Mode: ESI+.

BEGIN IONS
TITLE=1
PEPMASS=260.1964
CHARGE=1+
70.066 4
72.081 16 C4H10N+
84.045 4
84.081 100 C5H10N+
85.084 6
86.097 56 C5H12N+
101.107 6 C5H13N2+
128.071 5 C6H10NO2+
129.102 28 C6H13N2O+
130.050 14 C5H8NO3+
130.086 10 C6H12NO2+
143.118 16 C7H15N2O+
147.077 26 C5H11N2O3+
147.113 18 C6H15N2O2+
148.061 5
171.113 8 C8H15N2O2+ (loss of C4H11NO)
174.991 3
243.134 2
243.170 12 C12H23N2O3+ (loss of NH3)
244.174 2
260.198 29 C12H26N3O3+ (precursor)
END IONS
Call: Likely H-Lys-Leu-OH, CC(C)CC(NC(=O)C(N)CCCCN)C(=O)O or a close isomer (C12H25N3O3, [M+H]+). Class: Carboxylic acids and derivatives. Confidence 0.73. tR 0.4 min.
Ranked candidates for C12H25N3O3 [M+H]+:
- Lysyl-Isoleucine, CCC(C)C(NC(=O)C(N)CCCCN)C(=O)O 9%
- isoleucyl-lysine, CCC(C)C(N)C(=O)NC(CCCCN)C(=O)O 5%
- H-Lys-Leu-OH, CC(C)CC(NC(=O)C(N)CCCCN)C(=O)O 5%
- 6-amino-2-(2-aminohexanoylamino)hexanoic acid, CCCCC(N)C(=O)NC(CCCCN)C(=O)O 3%
- not listed 78%

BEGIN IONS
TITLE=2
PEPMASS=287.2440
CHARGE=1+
70.066 9 C4H8N+
72.081 7 C4H10N+
84.045 2
84.081 6 C5H10N+
84.960 4
86.097 7 C5H12N+
100.076 100 C5H10NO+
101.079 5
110.071 3
116.071 3
129.102 3
171.149 95 C9H19N2O+
172.153 9
175.119 9 C6H15N4O2+
190.989 3
222.172 2
232.928 5
260.011 2
269.234 4 C14H29N4O+ (loss of H2O)
287.244 25 C14H31N4O2+ (precursor)
END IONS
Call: Likely N1,N12-Diacetylspermine, CC(=O)NCCCNCCCCNCCCNC(C)=O (C14H30N4O2, [M+H]+). Confidence 0.72. tR 0.3 min.
Ranked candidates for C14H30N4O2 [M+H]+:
- N1,N12-Diacetylspermine, CC(=O)NCCCNCCCCNCCCNC(C)=O 72%
- not listed 28%

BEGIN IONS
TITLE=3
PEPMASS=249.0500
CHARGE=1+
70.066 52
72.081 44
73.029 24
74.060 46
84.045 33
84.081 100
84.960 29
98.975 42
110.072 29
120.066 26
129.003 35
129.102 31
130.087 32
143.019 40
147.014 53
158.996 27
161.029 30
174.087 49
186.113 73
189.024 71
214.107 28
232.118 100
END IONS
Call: Low-mass fragments fit 84.045 C4H6NO+, 74.060 C3H8NO+, 73.029 C3H5O2+, 70.066 C4H8N+. Possible markers: 84.045 (glutamate or glutamine fragment), 70.066 (proline immonium). tR 0.3 min.

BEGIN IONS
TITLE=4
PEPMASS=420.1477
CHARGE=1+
57.070 5 C4H9+
70.066 8 C4H8N+
71.086 13 C5H11+
72.081 10 C4H10N+
74.060 6 C3H8NO+
84.045 7 C4H6NO+
84.081 21 C5H10N+
85.101 6 C6H13+
86.097 8 C5H12N+
102.055 6 C4H8NO2+
110.071 8
114.103 6
116.071 6 C5H10NO2+
126.055 6 C6H8NO2+
129.102 13
130.087 6 C6H12NO2+
136.076 8 C8H10NO+
149.024 10 C8H5O3+
174.992 6
182.081 6 C9H12NO3+
258.094 15 C9H17NNaO6+
420.148 100 C15H27NNaO11+ (precursor)
END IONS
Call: Ion C15H27NNaO11+, likely [M+Na]+ of C15H27NO11; structure open. Another ion of the same compound would help confirm this. Confidence 0.77. tR 0.4 min.

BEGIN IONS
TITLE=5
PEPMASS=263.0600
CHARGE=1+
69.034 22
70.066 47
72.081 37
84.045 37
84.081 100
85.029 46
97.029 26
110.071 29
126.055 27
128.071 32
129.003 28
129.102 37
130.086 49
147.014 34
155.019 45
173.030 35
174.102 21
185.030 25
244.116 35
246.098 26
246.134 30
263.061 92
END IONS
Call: Low-mass fragments fit 85.029 C4H5O2+, 84.045 C4H6NO+, 70.066 C4H8N+, 69.034 C4H5O+. Possible markers: 84.045 (glutamate or glutamine fragment), 70.066 (proline immonium). tR 0.3 min.

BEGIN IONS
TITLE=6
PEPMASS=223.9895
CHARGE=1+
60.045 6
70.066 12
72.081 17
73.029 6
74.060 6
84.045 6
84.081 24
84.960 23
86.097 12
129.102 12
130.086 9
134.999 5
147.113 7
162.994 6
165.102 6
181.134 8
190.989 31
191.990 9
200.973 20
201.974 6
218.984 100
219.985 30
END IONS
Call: Reads as inorganic or metal-containing ion. A better scan would help confirm this. Confidence 0.78. tR 0.3 min.

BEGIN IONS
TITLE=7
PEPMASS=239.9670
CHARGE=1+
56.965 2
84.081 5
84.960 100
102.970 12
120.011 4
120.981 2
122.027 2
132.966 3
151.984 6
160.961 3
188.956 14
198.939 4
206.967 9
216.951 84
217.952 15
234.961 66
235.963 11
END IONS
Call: Reads as inorganic or metal-containing ion. Confidence 0.80. tR 0.3 min.

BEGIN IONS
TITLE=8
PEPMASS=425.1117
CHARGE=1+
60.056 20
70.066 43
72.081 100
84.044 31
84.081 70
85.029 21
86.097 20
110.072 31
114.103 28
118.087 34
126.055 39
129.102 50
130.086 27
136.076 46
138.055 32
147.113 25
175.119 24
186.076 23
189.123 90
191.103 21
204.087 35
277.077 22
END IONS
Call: Low-mass fragments fit 147.113 C6H15N2O2+, 126.055 C6H8NO2+, 118.087 C5H12NO2+, 114.103 C5H12N3+, 86.097 C5H12N+, 85.029 C4H5O2+, 84.081 C5H10N+, 84.044 C4H6NO+, 72.081 C4H10N+, 70.066 C4H8N+. Possible markers: 86.097 (leucine or isoleucine immonium), 84.081 (lysine or pipecolate immonium), 84.044 (glutamate or glutamine fragment). tR 0.4 min.

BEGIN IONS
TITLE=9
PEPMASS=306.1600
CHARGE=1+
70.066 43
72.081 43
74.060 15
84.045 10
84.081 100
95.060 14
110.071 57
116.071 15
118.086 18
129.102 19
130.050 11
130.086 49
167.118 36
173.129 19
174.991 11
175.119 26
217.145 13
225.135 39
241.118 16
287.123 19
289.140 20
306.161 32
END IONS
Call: Tentative formulas, best first: C11H24N5O3S+ (81% of fragment height). Low-mass fragments fit 130.050 C5H8NO3+, 95.060 C5H7N2+, 84.081 C5H10N+, 84.045 C4H6NO+, 74.060 C3H8NO+, 72.081 C4H10N+, 70.066 C4H8N+. Possible markers: 84.081 (lysine or pipecolate immonium), 70.066 (proline immonium). tR 0.3 min.

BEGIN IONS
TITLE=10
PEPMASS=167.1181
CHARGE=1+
84.081 2 C5H10N+ (loss of C4H5NO)
84.960 8
86.097 1
102.970 1
120.052 1
123.044 1
123.092 31 C7H11N2+ (loss of C2H4O)
124.048 2
124.095 2
129.102 1
130.097 1
132.045 2
136.069 2
140.034 2
144.998 1
150.055 2
159.072 15
160.051 1
167.118 100 C9H15N2O+ (precursor)
END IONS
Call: Tentative composition C9H15N2O+. Confidence 0.82. tR 0.4 min.

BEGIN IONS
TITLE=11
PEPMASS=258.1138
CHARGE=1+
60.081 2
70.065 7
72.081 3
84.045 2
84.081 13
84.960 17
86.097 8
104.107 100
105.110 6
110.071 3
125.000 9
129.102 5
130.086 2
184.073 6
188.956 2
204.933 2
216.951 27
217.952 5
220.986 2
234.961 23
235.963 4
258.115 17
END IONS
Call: Tentative formulas, best first: C15H16NO3+ (44% of fragment height). Low-mass fragments fit 104.107 C5H14NO+, 86.097 C5H12N+, 84.081 C5H10N+, 70.065 C4H8N+. Possible markers: 104.107 (choline). tR 0.3 min.

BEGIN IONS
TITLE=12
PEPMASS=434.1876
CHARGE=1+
70.066 16 C4H8N+
72.081 21 C4H10N+
84.081 13 C5H10N+
84.960 7
85.029 10 C4H5O2+
97.029 6 C5H5O2+
104.107 7 C5H14NO+
127.087 14 C6H11N2O+
129.102 6 C6H13N2O+
130.086 5 C6H12NO2+
169.097 41 C8H13N2O2+
191.038 5
201.069 22
232.928 20
234.960 6 C4H3N4O4S2+
250.939 10
263.060 5
306.131 6 C12H24N3O2S2+
323.157 13 C12H27N4O2S2+
365.020 6
416.176 7
434.188 100 C17H32N5O4S2+ (precursor)
END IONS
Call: Ion C17H32N5O4S2+, likely [M+H]+ of C17H31N5O4S2; structure open. A better scan would help confirm this. Confidence 0.74. tR 0.3 min.

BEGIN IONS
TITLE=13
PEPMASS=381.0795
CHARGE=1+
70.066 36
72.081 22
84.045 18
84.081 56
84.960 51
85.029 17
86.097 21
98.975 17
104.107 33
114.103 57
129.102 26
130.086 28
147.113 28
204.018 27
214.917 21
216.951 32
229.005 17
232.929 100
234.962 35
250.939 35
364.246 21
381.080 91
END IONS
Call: Low-mass fragments fit 147.113 C6H15N2O2+, 104.107 C5H14NO+, 86.097 C5H12N+, 85.029 C4H5O2+, 84.081 C5H10N+, 84.045 C4H6NO+, 72.081 C4H10N+, 70.066 C4H8N+. Possible markers: 104.107 (choline), 86.097 (leucine or isoleucine immonium), 84.081 (lysine or pipecolate immonium). tR 0.3 min.

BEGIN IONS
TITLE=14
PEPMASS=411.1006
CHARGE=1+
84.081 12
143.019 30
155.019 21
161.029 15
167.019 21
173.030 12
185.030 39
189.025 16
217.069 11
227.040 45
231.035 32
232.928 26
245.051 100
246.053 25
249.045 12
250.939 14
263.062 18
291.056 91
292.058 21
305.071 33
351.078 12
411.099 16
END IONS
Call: Neutral losses: C2H4O2 to 351.078. Low-mass fragments fit 84.081 C5H10N+. tR 0.3 min.

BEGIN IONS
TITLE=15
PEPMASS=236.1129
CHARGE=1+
60.045 25 C2H6NO+
70.066 8 C4H8N+
72.081 10 C4H10N+
84.045 31 C4H6NO+
84.081 9 C5H10N+
86.097 10 C5H12N+
96.044 12 C5H6NO+
97.028 7 C5H5O2+
98.060 14 C5H8NO+
108.044 4 C6H6NO+
114.103 49
126.055 100 C6H8NO2+
127.039 4 C6H7O3+
127.059 7
138.055 69 C7H8NO2+ (loss of C2H10O4)
139.059 6
144.066 57 C6H10NO3+ (loss of C3H8O3)
146.060 6 C9H8NO+ (loss of H10O5)
150.058 16
168.066 19 C8H10NO3+ (loss of CH8O3)
186.076 39 C8H12NO4+ (loss of CH6O2)
204.087 30 C8H14NO5+ (loss of CH4O)
END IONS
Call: Likely Methyl 2-acetamido-2-deoxy-glucopyranoside, COC1OC(CO)C(O)C(O)C1NC(C)=O or a close isomer (C9H17NO6, [M+H]+). Class: Organooxygen compounds. Confidence 0.71. tR 0.4 min.
Ranked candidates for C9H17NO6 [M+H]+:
- Methyl 2-acetamido-2-deoxy-glucopyranoside, COC1OC(CO)C(O)C(O)C1NC(C)=O 21%
- COC1C(O)C(CO)OC(O)C1NC(C)=O 4%
- not listed 75%

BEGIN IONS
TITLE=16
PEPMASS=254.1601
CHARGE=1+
60.045 18 C2H6NO+
70.065 45 C4H8N+
72.081 24 C4H10N+
84.045 19 C4H6NO+
84.081 100 C5H10N+
86.097 41 C5H12N+
87.044 38 C4H7O2+
109.076 29 C6H9N2+
110.071 31 C5H8N3+
113.964 68
123.055 22 C6H7N2O+
123.092 55 C7H11N2+
129.102 33 C6H13N2O+
130.087 28 C6H12NO2+
131.974 21
136.076 75 C8H10NO+
139.050 25 C6H7N2O2+
167.081 18 C8H11N2O2+ (loss of C3H9N3)
175.120 19 C6H15N4O2+ (loss of C5H5N)
195.113 39 C10H15N2O2+ (loss of CH5N3)
209.128 56
254.162 59 C11H20N5O2+ (precursor)
END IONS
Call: Tentative composition C11H20N5O2+. A better scan would help confirm this. Confidence 0.51. tR 0.4 min.
Ranked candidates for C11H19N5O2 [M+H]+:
- Verpacamide A, NC(N)=NCCCC1NC(=O)C2CCCN2C1=O 18%
- not listed 82%

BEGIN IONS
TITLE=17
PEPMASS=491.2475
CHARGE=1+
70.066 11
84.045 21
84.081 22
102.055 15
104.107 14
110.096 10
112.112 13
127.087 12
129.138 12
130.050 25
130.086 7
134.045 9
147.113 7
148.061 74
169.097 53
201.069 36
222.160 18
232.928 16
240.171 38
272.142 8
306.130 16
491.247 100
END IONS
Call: Low-mass fragments fit 147.113 C6H15N2O2+, 130.050 C5H8NO3+, 129.138 C7H17N2+, 127.087 C6H11N2O+, 112.112 C7H14N+, 110.096 C7H12N+, 104.107 C5H14NO+, 102.055 C4H8NO2+, 84.081 C5H10N+, 84.045 C4H6NO+, 70.066 C4H8N+. Possible markers: 104.107 (choline), 84.081 (lysine or pipecolate immonium), 84.045 (glutamate or glutamine fragment). tR 0.3 min.

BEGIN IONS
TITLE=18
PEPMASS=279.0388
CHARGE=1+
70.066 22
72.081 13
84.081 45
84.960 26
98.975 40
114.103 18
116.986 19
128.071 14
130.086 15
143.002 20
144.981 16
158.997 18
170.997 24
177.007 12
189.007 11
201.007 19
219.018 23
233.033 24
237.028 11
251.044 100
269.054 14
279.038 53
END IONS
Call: Probably not a sample metabolite as such: calcium adduct ion, CaC8H15O8+. Confidence 0.55. tR 0.3 min.

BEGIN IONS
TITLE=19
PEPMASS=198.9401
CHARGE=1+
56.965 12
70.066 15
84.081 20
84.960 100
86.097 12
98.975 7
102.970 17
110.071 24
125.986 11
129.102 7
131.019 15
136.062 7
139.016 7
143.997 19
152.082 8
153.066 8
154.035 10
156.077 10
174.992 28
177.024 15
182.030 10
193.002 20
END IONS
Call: Not annotated. tR 0.3 min.

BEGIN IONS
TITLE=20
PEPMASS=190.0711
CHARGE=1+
55.055 3
60.045 3
72.081 32 C4H10N+
84.045 28 C4H6NO+
84.081 7 C5H10N+
86.097 7
100.076 3
101.060 6 C5H9O2+ (loss of C2H3NO3)
102.055 18 C4H8NO2+ (loss of C3H4O3)
118.086 27 C5H12NO2+ (loss of C2O3)
120.081 3
126.091 3
130.050 100 C5H8NO3+ (loss of C2H4O2)
130.086 5
131.053 6
143.118 7
144.066 4
144.102 6
148.060 18 C5H10NO4+ (loss of C2H2O)
154.123 5
172.061 4 C7H10NO4+ (loss of H2O)
172.133 5
END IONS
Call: Likely N-acetyl-dl-glutamic acid, CC(=O)NC(CCC(=O)O)C(=O)O (C7H11NO5, [M+H]+). Class: Carboxylic acids and derivatives. Confidence 0.87. tR 0.4 min.
Ranked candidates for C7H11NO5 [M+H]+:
- N-acetyl-dl-glutamic acid, CC(=O)NC(CCC(=O)O)C(=O)O 87%
- not listed 13%

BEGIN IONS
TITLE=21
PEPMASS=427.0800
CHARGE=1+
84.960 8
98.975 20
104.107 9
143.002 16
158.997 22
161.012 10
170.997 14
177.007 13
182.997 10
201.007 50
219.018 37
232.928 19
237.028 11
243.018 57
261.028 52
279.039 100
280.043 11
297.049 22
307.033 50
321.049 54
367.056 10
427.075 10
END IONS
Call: Low-mass fragments fit 104.107 C5H14NO+. tR 0.3 min.

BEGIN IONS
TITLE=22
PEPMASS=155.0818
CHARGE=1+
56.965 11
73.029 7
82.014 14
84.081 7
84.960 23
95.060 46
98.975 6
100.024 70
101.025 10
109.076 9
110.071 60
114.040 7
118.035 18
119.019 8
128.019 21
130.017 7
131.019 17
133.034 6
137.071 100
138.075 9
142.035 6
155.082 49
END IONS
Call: Ion C7H11N2O2+, likely [M+H]+ of C7H10N2O2; structure open. tR 0.3 min.

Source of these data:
Species: Rattus norvegicus
MS platform: Q Exactive
Run details: material: feces
Project: ONR RatStudy
